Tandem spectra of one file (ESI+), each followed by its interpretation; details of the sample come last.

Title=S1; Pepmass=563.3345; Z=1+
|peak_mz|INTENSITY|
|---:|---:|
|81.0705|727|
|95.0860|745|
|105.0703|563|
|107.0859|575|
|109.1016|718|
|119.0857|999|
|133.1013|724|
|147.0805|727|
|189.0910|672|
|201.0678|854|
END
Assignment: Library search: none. Formula candidates: C28H52O9P+ 0.32. Small ions: 119.0857 C9H11+, 109.1016 C8H13+, 107.0859 C8H11+, 105.0703 C8H9+, 95.0860 C7H11+, 81.0705 C6H9+. RT = 9.7 min

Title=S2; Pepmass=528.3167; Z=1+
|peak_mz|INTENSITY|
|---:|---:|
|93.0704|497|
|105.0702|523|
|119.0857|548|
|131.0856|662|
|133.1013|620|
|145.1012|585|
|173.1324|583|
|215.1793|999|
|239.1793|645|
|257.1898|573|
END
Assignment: Ion formula probably C27H46NO9+. Confidence 0.60. RT = 9.7 min.
Assigned peaks: m/z 93.0704 C7H9+ | m/z 105.0702 C8H9+ | m/z 119.0857 C9H11+ | m/z 173.1324 C13H17+ | m/z 215.1793 C16H23+ | m/z 239.1793 C18H23+ | m/z 257.1898 C18H25O+

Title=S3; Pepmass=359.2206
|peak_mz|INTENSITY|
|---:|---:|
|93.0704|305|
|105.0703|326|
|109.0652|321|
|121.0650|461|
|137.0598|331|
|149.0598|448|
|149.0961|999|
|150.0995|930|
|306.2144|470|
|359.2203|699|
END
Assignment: C20H32NaO4+; most likely C20H32O4 as [M+Na]+. No structure assigned. Another ion of the same compound would help confirm this. Confidence 0.76. RT = 9.7 min.
Assigned peaks: m/z 93.0704 C7H9+ | m/z 105.0703 C8H9+ | m/z 109.0652 C7H9O+ | m/z 121.0650 C8H9O+ | m/z 137.0598 C8H9O2+ | m/z 149.0598 C9H9O2+ | m/z 149.0961 C10H13O+ | m/z 359.2203 C20H32NaO4+ (precursor)

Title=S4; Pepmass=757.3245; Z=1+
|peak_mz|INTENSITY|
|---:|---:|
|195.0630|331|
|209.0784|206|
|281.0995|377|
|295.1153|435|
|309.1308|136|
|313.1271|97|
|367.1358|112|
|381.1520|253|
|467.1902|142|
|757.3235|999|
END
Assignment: C34H54NaO17+; most likely C34H54O17 as [M+Na]+. No structure assigned. A better scan would help confirm this. Confidence 0.85. RT = 9.7 min.
Assigned peaks: m/z 195.0630 C8H12NaO4+ | m/z 209.0784 C9H14NaO4+ | m/z 281.0995 C12H18NaO6+ | m/z 295.1153 C13H20NaO6+ | m/z 309.1308 C14H22NaO6+ | m/z 313.1271 C13H22NaO7+ | m/z 367.1358 C16H24NaO8+ | m/z 381.1520 C17H26NaO8+ | m/z 757.3235 C34H54NaO17+ (precursor)

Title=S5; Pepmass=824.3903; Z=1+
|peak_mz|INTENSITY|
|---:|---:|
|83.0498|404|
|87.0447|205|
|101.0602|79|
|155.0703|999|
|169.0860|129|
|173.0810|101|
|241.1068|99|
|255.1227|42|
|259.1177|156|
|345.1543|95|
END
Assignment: C37H62NO19+; most likely C37H58O19 as [M+NH4]+. No structure assigned. Confidence 0.81. RT = 9.8 min.
Assigned peaks: m/z 83.0498 C5H7O+ | m/z 87.0447 C4H7O2+ | m/z 101.0602 C5H9O2+ | m/z 155.0703 C8H11O3+ | m/z 169.0860 C9H13O3+ | m/z 173.0810 C8H13O4+ | m/z 241.1068 C12H17O5+ | m/z 255.1227 C13H19O5+ | m/z 259.1177 C12H19O6+ | m/z 345.1543 C16H25O8+
Possible structures for C37H58O19 [M+NH4]+ (probability): 11% COC(=O)CC(C)OC(=O)CC(C)OC(=O)CC(C)OC(=O)CC(C)OC(=O)CC(C)OC(=O)CC(C)OC(=O)CC(C)OC(=O)CC(C)OC(=O)CC(C)O (in silico) | 89% other

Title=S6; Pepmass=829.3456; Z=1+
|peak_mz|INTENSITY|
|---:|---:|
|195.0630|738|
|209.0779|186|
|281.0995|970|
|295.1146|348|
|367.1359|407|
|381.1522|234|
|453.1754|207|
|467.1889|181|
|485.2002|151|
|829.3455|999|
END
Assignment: Ion formula probably C37H58NaO19+. Confidence 0.59. RT = 9.8 min.
Assigned peaks: m/z 195.0630 C8H12NaO4+ | m/z 209.0779 C9H14NaO4+ | m/z 281.0995 C12H18NaO6+ | m/z 295.1146 C13H20NaO6+ | m/z 367.1359 C16H24NaO8+ | m/z 381.1522 C17H26NaO8+ | m/z 453.1754 C22H29O10+ | m/z 467.1889 C21H32NaO10+ | m/z 485.2002 C21H34NaO11+ | m/z 829.3455 C37H58NaO19+ (precursor)

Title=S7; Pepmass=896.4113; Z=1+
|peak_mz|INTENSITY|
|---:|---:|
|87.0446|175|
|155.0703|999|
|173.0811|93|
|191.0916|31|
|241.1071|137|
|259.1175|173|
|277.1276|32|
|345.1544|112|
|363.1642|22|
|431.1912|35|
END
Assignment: Likely CC(O)CC(=O)OC(C)CC(=O)OC(C)CC(=O)OC(C)CC(=O)OC(C)CC(=O)OC(C)CC(=O)OC(C)CC(=O)OC(C)CC(=O)OC(C)CC(=O)OC(C)CC(=O)O (C40H62O21, [M+NH4]+). Likely class: Carboxylic acids and derivatives. Confidence 0.71. RT = 9.8 min.
Assigned peaks: m/z 87.0446 C4H7O2+ | m/z 155.0703 C8H11O3+ | m/z 173.0811 C8H13O4+ | m/z 241.1071 C12H17O5+ | m/z 259.1175 C12H19O6+ | m/z 345.1544 C16H25O8+
Possible structures for C40H62O21 [M+NH4]+ (probability): 71% CC(O)CC(=O)OC(C)CC(=O)OC(C)CC(=O)OC(C)CC(=O)OC(C)CC(=O)OC(C)CC(=O)OC(C)CC(=O)OC(C)CC(=O)OC(C)CC(=O)OC(C)CC(=O)O | 29% other

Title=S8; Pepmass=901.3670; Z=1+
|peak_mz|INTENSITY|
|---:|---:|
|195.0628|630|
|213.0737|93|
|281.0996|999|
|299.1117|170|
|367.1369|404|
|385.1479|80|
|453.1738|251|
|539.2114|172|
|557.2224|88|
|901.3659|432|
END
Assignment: Likely CC(O)CC(=O)OC(C)CC(=O)OC(C)CC(=O)OC(C)CC(=O)OC(C)CC(=O)OC(C)CC(=O)OC(C)CC(=O)OC(C)CC(=O)OC(C)CC(=O)OC(C)CC(=O)O (C40H62O21, [M+Na]+). Confidence 0.76. RT = 9.8 min.
Assigned peaks: m/z 195.0628 C8H12NaO4+ | m/z 213.0737 C8H14NaO5+ | m/z 281.0996 C12H18NaO6+ | m/z 367.1369 C16H24NaO8+ | m/z 385.1479 C16H26NaO9+ | m/z 453.1738 C20H30NaO10+ | m/z 901.3659 C40H62NaO21+ (precursor)
Possible structures for C40H62O21 [M+Na]+ (probability): 76% CC(O)CC(=O)OC(C)CC(=O)OC(C)CC(=O)OC(C)CC(=O)OC(C)CC(=O)OC(C)CC(=O)OC(C)CC(=O)OC(C)CC(=O)OC(C)CC(=O)OC(C)CC(=O)O | 24% other

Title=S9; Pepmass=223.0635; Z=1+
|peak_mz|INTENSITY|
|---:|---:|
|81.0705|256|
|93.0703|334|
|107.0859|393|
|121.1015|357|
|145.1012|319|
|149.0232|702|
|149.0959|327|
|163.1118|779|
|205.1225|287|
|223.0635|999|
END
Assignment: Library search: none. No confident formula. Small ions: 107.0859 C8H11+, 93.0703 C7H9+, 81.0705 C6H9+. RT = 9.9 min

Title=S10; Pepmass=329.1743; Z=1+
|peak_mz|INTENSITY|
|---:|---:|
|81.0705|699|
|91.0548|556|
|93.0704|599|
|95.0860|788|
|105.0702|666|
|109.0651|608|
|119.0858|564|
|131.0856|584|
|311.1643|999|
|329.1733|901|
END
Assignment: Composition C20H25O4+; not identified further. A better scan would help confirm this. Confidence 0.98. RT = 9.9 min.
Assigned peaks: m/z 81.0705 C6H9+ | m/z 91.0548 C7H7+ | m/z 93.0704 C7H9+ | m/z 95.0860 C7H11+ | m/z 105.0702 C8H9+ | m/z 109.0651 C7H9O+ | m/z 119.0858 C9H11+ | m/z 311.1643 C20H23O3+ (H2O lost) | m/z 329.1733 C20H25O4+ (precursor)

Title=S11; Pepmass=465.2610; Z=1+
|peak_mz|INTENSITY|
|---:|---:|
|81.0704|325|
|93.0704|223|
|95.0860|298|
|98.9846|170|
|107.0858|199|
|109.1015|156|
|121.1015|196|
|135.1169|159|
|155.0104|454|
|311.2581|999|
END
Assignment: Ion formula probably C22H42O8P+. A better scan would help confirm this. Confidence 0.79. RT = 9.9 min.
Assigned peaks: m/z 81.0704 C6H9+ | m/z 93.0704 C7H9+ | m/z 95.0860 C7H11+ | m/z 98.9846 H4O4P+ | m/z 107.0858 C8H11+ | m/z 109.1015 C8H13+ | m/z 121.1015 C9H13+ | m/z 135.1169 C10H15+ | m/z 155.0104 C3H8O5P+ | m/z 311.2581 C19H35O3+ (C3H7O5P lost)

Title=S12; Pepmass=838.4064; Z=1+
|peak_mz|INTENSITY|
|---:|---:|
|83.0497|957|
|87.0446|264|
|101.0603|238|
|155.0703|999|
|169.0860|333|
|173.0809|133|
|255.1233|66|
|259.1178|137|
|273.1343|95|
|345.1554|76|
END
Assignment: C38H64NO19+; most likely C38H60O19 as [M+NH4]+. No structure assigned. Confidence 0.86. RT = 9.9 min.
Assigned peaks: m/z 83.0497 C5H7O+ | m/z 87.0446 C4H7O2+ | m/z 101.0603 C5H9O2+ | m/z 155.0703 C8H11O3+ | m/z 169.0860 C9H13O3+ | m/z 173.0809 C8H13O4+ | m/z 255.1233 C13H19O5+ | m/z 259.1178 C12H19O6+ | m/z 273.1343 C13H21O6+ | m/z 345.1554 C16H25O8+

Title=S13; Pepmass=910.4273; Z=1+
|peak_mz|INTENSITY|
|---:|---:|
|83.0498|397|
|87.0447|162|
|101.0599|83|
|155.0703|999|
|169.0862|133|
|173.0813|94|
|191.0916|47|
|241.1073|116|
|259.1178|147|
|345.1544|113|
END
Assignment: Ion formula probably C41H68NO21+. Confidence 0.53. RT = 9.9 min.
Assigned peaks: m/z 83.0498 C5H7O+ | m/z 87.0447 C4H7O2+ | m/z 101.0599 C5H9O2+ | m/z 155.0703 C8H11O3+ | m/z 169.0862 C9H13O3+ | m/z 173.0813 C8H13O4+ | m/z 191.0916 C8H15O5+ | m/z 241.1073 C12H17O5+ | m/z 259.1178 C12H19O6+ | m/z 345.1544 C16H25O8+

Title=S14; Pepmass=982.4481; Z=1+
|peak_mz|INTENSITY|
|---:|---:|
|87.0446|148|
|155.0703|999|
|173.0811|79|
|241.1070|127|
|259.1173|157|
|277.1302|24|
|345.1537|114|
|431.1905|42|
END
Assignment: C44H72NO23+; most likely C44H68O23 as [M+NH4]+. No structure assigned. Confidence 0.86. RT = 9.9 min.
Assigned peaks: m/z 87.0446 C4H7O2+ | m/z 155.0703 C8H11O3+ | m/z 173.0811 C8H13O4+ | m/z 241.1070 C12H17O5+ | m/z 259.1173 C12H19O6+ | m/z 345.1537 C16H25O8+ | m/z 431.1905 C20H31O10+
Possible structures for C44H68O23 [M+NH4]+ (probability): 20% CC(O)CC(=O)OC(C)CC(=O)OC(C)CC(=O)OC(C)CC(=O)OC(C)CC(=O)OC(C)CC(=O)OC(C)CC(=O)OC(C)CC(=O)OC(C)CC(=O)OC(C)CC(=O)OC(C)CC(=O)O (in silico) | 80% other

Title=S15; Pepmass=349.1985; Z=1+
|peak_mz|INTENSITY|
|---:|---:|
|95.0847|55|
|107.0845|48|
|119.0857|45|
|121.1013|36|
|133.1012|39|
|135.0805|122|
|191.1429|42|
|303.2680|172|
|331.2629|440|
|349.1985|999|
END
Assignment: Composition C18H30NaO5+; not identified further. A better scan would help confirm this. RT = 9.9 min

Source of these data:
Source given for the study: environmental samples
Acquired on: Q Exactive
Method: IODA acquisition, positive mode
Material: seawater dissolved organic matter
Study: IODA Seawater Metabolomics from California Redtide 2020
